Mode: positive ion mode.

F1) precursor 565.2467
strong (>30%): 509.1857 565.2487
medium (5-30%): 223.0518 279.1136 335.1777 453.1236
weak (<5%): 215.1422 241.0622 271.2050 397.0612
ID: Best ion formula, uncertain: C29H43O7P2+. RT 4.8 min.

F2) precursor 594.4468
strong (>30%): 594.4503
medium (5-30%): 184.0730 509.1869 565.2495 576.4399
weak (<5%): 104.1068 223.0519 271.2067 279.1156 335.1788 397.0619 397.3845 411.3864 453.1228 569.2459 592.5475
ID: Best ion formula, uncertain: C31H65NO7P+. RT 4.8 min.

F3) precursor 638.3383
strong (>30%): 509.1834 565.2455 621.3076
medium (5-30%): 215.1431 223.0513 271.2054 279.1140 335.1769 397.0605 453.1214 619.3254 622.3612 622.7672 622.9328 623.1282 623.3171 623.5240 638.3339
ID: Best ion formula, uncertain: C33H54NO7P2+. RT 4.8 min.
Candidates for C33H50O7P2 [M+NH4]+, with the chance of each: 0.39 CC(C)(C)c1ccc(OP2OCC3(CO2)COP(=O)(Oc2ccc(C(C)(C)C)cc2C(C)(C)C)OC3)c(C(C)(C)C)c1 | 0.61 something else

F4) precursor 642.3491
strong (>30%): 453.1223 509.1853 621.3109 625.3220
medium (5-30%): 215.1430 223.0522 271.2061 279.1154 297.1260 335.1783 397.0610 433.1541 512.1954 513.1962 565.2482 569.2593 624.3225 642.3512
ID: Mass differences fit NH3 to 625.3220. RT 4.8 min.

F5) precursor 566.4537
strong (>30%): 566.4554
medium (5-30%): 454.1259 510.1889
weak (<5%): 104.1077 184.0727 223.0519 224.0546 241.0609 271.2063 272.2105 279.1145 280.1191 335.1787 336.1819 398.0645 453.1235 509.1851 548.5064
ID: Main product ions: 271.2063 C19H27O+, 184.0727 C5H15NO4P+, 104.1077 C5H14NO+. Best ion formula, uncertain: C30H65NO6P+. RT 4.8 min.

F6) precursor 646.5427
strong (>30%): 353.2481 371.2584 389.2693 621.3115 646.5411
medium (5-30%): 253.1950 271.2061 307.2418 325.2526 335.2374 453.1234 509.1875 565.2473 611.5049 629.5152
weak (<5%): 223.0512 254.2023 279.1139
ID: Ion C40H72NO5+, likely [M+NH4]+ of C40H68O5; structure open. RT 4.9 min.
Candidates for C40H68O5 [M+NH4]+, with the chance of each: 0.14 CCCCCCC=CCCCCCCCCOC(=O)CCC(C)C1CCC2C3C(O)CC4CC(O)CCC4(C)C3CC(=O)C12C (in silico) | 0.86 something else

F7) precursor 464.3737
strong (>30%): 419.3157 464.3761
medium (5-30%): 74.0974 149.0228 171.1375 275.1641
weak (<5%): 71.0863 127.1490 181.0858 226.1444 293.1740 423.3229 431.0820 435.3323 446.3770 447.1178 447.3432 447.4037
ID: Peaks explained: 419.3157 C26H43O4+, 171.1375 C10H19O2+, 149.0228 C8H5O3+. Best ion formula, uncertain: C28H50NO4+. RT 4.9 min.

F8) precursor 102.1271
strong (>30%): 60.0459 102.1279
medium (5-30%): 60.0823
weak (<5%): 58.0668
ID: Best ion formula, uncertain: C6H16N+. RT 5.0 min.

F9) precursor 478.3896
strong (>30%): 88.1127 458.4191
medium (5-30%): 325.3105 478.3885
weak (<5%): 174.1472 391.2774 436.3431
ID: Best ion formula, uncertain: C29H52NO4+. A better scan would help confirm this. RT 5.0 min.

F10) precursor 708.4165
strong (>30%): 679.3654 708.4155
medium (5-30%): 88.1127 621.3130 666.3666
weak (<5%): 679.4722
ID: Mass differences fit C3H6 to 666.3666. Fragments with one fitting formula: 88.1127 C5H14N+. RT 5.0 min.

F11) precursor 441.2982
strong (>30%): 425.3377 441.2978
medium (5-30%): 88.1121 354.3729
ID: Ion formula C26H42NaO4+; adduct and structure open. Another ion of the same compound would help confirm this. Some main peaks are unassigned, so the spectrum may be mixed. RT 5.1 min.

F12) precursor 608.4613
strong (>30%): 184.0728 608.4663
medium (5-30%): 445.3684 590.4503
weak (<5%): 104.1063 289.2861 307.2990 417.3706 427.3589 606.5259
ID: Peaks explained: 590.4503 C32H65NO6P+, 445.3684 C29H49O3+, 427.3589 C29H47O2+, 184.0728 C5H15NO4P+, 104.1063 C5H14NO+. Tentatively the lipid LPC 24:0 (C32H66NO7P, [M+H]+). RT 5.1 min.

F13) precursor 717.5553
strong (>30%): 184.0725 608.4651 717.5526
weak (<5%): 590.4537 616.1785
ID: Best ion formula, uncertain: C39H78N2O7P+. A better scan would help confirm this. RT 5.1 min.

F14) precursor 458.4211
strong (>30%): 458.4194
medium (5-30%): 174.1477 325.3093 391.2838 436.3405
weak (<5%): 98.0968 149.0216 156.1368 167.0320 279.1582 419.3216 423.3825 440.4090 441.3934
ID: Peaks explained: 325.3093 C21H41O2+, 174.1477 C9H20NO2+. Ion C27H56NO4+, likely [M+H]+ of C27H55NO4; structure open. Class: Fatty Acyls. RT 5.1 min.

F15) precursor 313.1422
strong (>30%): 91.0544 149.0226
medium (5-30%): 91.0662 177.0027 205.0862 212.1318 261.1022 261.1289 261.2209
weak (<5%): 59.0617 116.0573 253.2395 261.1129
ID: [M+H]+ of C19H20O4; probably Benzyl butyl phthalate, CCCCOC(=O)c1ccccc1C(=O)OCc1ccccc1 or a near isomer. RT 5.2 min.
Candidates for C19H20O4 [M+H]+, with the chance of each: 0.88 Benzyl butyl phthalate, CCCCOC(=O)c1ccccc1C(=O)OCc1ccccc1 | 0.12 something else

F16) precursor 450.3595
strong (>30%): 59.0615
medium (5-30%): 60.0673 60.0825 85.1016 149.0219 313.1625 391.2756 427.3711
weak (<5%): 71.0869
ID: Best ion formula, uncertain: C27H48NO4+. Another ion of the same compound would help confirm this. RT 5.2 min.

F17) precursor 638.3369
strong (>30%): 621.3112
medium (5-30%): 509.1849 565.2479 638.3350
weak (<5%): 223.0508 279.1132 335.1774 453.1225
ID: Best ion formula, uncertain: C33H54NO7P2+. RT 5.2 min.
Candidates for C33H50O7P2 [M+NH4]+, with the chance of each: 0.39 CC(C)(C)c1ccc(OP2OCC3(CO2)COP(=O)(Oc2ccc(C(C)(C)C)cc2C(C)(C)C)OC3)c(C(C)(C)C)c1 | 0.61 something else

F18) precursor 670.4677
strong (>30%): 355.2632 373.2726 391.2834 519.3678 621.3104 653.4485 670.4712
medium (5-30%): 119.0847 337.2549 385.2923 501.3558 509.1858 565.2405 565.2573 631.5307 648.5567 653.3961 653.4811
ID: Candidate ion formulas, none certain: C40H64NO7+ (60% of fragment height). RT 5.2 min.

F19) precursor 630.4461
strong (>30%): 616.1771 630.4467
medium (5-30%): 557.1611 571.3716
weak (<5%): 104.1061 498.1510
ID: Best ion formula, uncertain: C32H66NNaO7P+. A better scan would help confirm this. RT 5.2 min.

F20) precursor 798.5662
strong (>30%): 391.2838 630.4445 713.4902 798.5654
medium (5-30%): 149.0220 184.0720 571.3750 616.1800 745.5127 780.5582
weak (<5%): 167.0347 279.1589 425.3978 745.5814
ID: Best ion formula, uncertain: C44H81NO9P+. RT 5.2 min.

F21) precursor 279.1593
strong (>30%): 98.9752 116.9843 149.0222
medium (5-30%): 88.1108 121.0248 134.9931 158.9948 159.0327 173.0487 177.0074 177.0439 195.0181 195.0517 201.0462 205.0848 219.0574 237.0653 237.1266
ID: Ion formula C16H23O4+; adduct and structure open. Possibly formed in the source. Some main peaks are unassigned, so the spectrum may be mixed. RT 5.3 min.

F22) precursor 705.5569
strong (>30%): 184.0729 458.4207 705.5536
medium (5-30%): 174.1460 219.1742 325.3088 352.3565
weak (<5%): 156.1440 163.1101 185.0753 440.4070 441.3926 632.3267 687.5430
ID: Ion C38H78N2O7P+, likely [M+H]+ of C38H77N2O7P; structure open. A better scan would help confirm this. RT 5.3 min.

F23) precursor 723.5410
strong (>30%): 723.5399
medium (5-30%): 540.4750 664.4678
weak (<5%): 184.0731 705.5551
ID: Ion C39H77N2NaO6P+, likely [M+Na]+ of C39H77N2O6P; structure open. Class: Sphingolipids. RT 5.3 min.

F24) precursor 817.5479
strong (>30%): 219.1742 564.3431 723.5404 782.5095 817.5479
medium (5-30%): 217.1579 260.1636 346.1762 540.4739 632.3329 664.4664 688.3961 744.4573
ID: Best ion formula, uncertain: C48H73N4O7+. Class: Benzene and substituted derivatives. A better scan would help confirm this. RT 5.3 min.

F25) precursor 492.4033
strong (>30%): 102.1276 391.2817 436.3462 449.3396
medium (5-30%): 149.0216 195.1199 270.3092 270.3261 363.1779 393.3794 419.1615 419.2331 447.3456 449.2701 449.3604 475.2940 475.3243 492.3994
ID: Best ion formula, uncertain: C30H54NO4+. A better scan would help confirm this. RT 5.4 min.

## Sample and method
Organism or sample type: Mus musculus
Time: 10 months
Treatment: maternal Western high-fat diet, no BPA
Material: plasma
Study: Metabolomics Workbench ST000670 - GNPS - Exposure to high fat diets and bisphenol
